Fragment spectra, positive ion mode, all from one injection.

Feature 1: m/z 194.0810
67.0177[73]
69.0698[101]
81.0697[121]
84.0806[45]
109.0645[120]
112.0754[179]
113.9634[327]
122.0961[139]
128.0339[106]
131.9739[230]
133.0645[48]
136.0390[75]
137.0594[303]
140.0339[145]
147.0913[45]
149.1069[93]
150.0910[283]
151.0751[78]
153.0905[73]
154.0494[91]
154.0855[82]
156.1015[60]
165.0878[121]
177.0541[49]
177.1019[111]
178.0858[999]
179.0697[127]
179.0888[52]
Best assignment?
Composition C10H12NO3+; not identified further. A better scan would help confirm this. It comes off at 137 s.

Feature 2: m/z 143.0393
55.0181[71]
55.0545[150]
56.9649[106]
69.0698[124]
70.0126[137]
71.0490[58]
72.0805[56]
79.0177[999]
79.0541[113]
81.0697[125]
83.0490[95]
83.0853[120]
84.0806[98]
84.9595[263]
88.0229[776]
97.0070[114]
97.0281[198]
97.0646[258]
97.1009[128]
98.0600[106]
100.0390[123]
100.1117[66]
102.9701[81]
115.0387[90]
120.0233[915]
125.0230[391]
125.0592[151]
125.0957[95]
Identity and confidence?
By mass alone: 98.0600 C5H8NO+, 97.0646 C6H9O+, 83.0490 C5H7O+, 81.0697 C6H9+, 79.0541 C6H7+, 71.0490 C4H7O+, 69.0698 C5H9+. It comes off at 144 s.

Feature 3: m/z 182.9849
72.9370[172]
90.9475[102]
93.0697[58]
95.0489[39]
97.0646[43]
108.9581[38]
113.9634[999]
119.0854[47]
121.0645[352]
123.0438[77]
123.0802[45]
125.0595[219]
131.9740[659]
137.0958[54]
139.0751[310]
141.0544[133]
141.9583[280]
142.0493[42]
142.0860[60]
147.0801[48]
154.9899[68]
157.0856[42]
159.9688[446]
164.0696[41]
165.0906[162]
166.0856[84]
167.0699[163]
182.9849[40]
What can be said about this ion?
Reads as iron adduct ion (FeC5H7N2O2+). A better scan would help confirm this. It comes off at 139 s.

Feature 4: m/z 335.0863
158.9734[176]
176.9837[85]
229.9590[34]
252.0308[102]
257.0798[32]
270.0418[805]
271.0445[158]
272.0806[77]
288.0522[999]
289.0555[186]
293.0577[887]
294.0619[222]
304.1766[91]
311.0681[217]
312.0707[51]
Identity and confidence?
Reads as calcium adduct ion (CaC11H21NO8+). It comes off at 139 s.

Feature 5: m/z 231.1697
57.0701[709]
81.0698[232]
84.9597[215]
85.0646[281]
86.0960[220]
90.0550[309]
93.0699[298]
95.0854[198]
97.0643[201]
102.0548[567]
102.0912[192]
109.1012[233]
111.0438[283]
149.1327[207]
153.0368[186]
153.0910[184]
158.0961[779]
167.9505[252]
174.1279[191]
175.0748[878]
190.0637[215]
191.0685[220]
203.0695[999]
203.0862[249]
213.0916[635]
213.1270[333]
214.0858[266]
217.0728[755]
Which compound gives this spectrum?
Tentative composition C11H23N2O3+. A better scan would help confirm this. It comes off at 136 s.

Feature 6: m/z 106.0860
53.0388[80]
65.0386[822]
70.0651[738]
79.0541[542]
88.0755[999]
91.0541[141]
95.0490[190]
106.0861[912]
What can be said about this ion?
[M+H]+ of C4H11NO2, probably Diethanolamine, OCCNCCO. Likely class: Organonitrogen compounds. It comes off at 147 s.
Candidates for C4H11NO2 [M+H]+, with the chance of each: Diethanolamine, OCCNCCO (0.87); something else (0.13)
Annotated peaks: 106.0861 precursor; 88.0755 C4H10NO+; 70.0651 C4H8N+; 53.0388 C4H5+

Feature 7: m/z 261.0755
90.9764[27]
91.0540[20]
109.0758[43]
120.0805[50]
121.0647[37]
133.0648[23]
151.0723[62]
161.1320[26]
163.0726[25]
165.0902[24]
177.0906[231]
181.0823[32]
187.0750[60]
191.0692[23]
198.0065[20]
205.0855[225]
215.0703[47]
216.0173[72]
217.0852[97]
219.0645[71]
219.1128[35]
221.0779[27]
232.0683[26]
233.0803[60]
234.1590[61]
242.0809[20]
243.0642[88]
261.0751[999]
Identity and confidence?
Neutral losses: H2O to 243.0642, C2H2O to 219.0645, CO2 to 217.0852. Candidate ion formulas, none certain: C14H13O5+ 0.94. If right, neutral C14H12O5, [M+H]+. Under C14H13O5+: fragment formulas: 243.0642 C14H11O4+, 233.0803 C13H13O4+, 219.0645 C12H11O4+, 217.0852 C13H13O3+, 215.0703 C13H11O3+, 205.0855 C12H13O3+, 191.0692 C11H11O3+, 187.0750 C12H11O2+, 177.0906 C11H13O2+, 133.0648 C9H9O+, 121.0647 C8H9O+, 91.0540 C7H7+. It comes off at 146 s.

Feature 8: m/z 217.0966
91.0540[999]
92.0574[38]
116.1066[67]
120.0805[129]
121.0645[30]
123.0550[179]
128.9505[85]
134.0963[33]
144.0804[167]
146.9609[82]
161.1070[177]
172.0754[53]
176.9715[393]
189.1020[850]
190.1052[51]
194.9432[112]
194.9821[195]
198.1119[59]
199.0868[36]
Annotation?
Ion C12H13N2O2+, likely [M+H]+ of C12H12N2O2; structure open. It comes off at 146 s.
Candidates for C12H12N2O2 [M+H]+, with the chance of each: Cyclo-(dehydroAla-Phe), C=C1NC(=O)C(Cc2ccccc2)NC1=O (0.43); something else (0.57)
Annotated peaks: 189.1020 C11H13N2O+; 172.0754 C11H10NO+; 161.1070 C10H13N2+; 144.0804 C10H10N+; 123.0550 C6H7N2O+; 120.0805 C8H10N+; 91.0540 C7H7+

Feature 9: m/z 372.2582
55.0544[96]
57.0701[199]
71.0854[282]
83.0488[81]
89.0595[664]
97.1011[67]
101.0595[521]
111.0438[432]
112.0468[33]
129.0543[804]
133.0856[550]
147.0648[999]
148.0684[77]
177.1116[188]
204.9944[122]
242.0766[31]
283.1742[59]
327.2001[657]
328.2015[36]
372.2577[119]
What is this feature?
Tentative composition C16H38NO8+. A better scan would help confirm this. It comes off at 143 s.
Candidates for C16H34O8 [M+NH4]+, with the chance of each: CCOCCOCCOCCOCCOCCOCCOCCO (0.30); something else (0.70)
Annotated peaks: 372.2577 precursor; 327.2001 C14H31O8+; 283.1742 C12H27O7+; 177.1116 C8H17O4+; 147.0648 C6H11O4+; 133.0856 C6H13O3+; 129.0543 C6H9O3+; 111.0438 C6H7O2+; 101.0595 C5H9O2+; 97.1011 C7H13+; 89.0595 C4H9O2+; 83.0488 C5H7O+; 71.0854 C5H11+; 57.0701 C4H9+; 55.0544 C4H7+

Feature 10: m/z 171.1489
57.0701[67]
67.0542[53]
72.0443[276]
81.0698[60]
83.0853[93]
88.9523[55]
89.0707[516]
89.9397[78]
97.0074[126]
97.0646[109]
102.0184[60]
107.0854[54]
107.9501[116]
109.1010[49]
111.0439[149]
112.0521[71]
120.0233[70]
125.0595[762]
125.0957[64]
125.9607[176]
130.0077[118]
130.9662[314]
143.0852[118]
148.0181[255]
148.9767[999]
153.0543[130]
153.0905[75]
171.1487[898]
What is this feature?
Tentative composition C9H19N2O+. Much of the strong signal is not assigned to this ion. It comes off at 142 s.

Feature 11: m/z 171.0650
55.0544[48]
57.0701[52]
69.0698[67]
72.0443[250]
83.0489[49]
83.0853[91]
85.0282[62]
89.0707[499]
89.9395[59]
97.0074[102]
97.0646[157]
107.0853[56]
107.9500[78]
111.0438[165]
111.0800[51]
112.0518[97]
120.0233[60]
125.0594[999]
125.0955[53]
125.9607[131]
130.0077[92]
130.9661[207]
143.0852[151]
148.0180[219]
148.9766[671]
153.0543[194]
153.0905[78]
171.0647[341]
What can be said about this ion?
Ion C8H11O4+, likely [M+H]+ of C8H10O4; structure open. It comes off at 145 s.

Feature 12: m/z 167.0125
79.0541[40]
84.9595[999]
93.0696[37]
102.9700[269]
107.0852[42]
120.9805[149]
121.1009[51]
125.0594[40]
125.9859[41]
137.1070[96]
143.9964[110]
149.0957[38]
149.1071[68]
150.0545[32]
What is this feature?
Reads as inorganic or metal-containing ion. It comes off at 141 s.

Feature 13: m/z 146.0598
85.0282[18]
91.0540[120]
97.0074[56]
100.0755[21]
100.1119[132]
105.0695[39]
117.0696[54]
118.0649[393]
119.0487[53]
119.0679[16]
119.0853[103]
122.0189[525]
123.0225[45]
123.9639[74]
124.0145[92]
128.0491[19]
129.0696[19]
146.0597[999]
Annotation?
Tentative composition C9H8NO+. It comes off at 143 s.

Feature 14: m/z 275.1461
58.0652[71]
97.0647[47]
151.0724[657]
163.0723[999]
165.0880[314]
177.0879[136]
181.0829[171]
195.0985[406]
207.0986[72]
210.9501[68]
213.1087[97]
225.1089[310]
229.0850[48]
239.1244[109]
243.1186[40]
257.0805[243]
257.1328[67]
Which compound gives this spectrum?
Tentative composition C9H19N6O4+. It comes off at 138 s.
Candidates for C9H18N6O4 [M+H]+, with the chance of each: COCN(CO)c1nc(N)nc(N(CO)COC)n1 (in silico) (0.09); COCN(COC)c1nc(N)nc(N(CO)CO)n1 (0.07); COCNc1nc(NCOC)nc(N(CO)CO)n1 (0.04); something else (0.80)
Annotated peaks: 243.1186 C8H15N6O3+; 239.1244 C9H15N6O2+; 225.1089 C8H13N6O2+; 213.1087 C7H13N6O2+; 207.0986 C8H11N6O+; 195.0985 C7H11N6O+; 181.0829 C6H9N6O+; 177.0879 C7H9N6+; 165.0880 C6H9N6+; 163.0723 C6H7N6+; 58.0652 C3H8N+

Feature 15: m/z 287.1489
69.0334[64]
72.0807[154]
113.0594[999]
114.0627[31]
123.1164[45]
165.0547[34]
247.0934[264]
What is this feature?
Tentatively C=C(C)C(=O)OCCOCCOCCOC(=O)C(=C)C (C14H22O6, [M+H]+). It comes off at 137 s.
Candidates for C14H22O6 [M+H]+, with the chance of each: C=C(C)C(=O)OCCOCCOCCOC(=O)C(=C)C (0.64); something else (0.36)
Annotated peaks: 123.1164 C9H15+; 113.0594 C6H9O2+; 69.0334 C4H5O+

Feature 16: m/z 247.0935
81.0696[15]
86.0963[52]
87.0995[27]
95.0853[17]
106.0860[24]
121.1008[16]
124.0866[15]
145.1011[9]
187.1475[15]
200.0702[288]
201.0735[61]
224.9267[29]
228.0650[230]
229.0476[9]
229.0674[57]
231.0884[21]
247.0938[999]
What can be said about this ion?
By mass alone: 124.0866 C6H10N3+, 121.1008 C9H13+, 106.0860 C4H12NO2+, 95.0853 C7H11+, 86.0963 C5H12N+, 81.0696 C6H9+. Often a marker: 86.0963 (leucine or isoleucine immonium); isomers are possible. It comes off at 135 s.

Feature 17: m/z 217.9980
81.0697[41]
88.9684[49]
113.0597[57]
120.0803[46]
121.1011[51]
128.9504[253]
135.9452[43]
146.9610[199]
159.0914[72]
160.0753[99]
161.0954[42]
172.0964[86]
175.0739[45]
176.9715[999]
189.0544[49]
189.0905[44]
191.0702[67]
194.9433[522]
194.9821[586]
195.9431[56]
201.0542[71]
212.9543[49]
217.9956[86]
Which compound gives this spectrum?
Reads as iron adduct ion (FeC5H10N2O4+). It comes off at 135 s.

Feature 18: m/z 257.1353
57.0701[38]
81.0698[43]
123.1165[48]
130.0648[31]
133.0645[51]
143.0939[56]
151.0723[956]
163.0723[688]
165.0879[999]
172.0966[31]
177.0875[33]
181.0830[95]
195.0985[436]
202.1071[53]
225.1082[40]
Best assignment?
Candidate ion formulas, none certain: C11H22NaO5+ 0.11. It comes off at 142 s.

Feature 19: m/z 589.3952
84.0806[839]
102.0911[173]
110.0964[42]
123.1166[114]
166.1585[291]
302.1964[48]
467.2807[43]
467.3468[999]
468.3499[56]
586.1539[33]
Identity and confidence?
By mass alone: 166.1585 C11H20N+, 123.1166 C9H15+, 102.0911 C5H12NO+, 84.0806 C5H10N+. Often a marker: 84.0806 (lysine or pipecolate immonium); isomers are possible. Candidate ion formulas, none certain: C32H53N4O6+ 0.08. It comes off at 137 s.

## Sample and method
Mass spectrometer: Q Exactive
Preparation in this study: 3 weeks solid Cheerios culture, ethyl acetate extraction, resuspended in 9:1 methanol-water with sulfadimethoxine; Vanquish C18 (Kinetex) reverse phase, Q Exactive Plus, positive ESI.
This injection: material: fungal culture extract; method: C18 reverse phase, positive ESI, Q Exactive; run type: medium control; time: 3 weeks; extract: ethyl acetate
Title: Chemical and Genetic Fungal Diversity
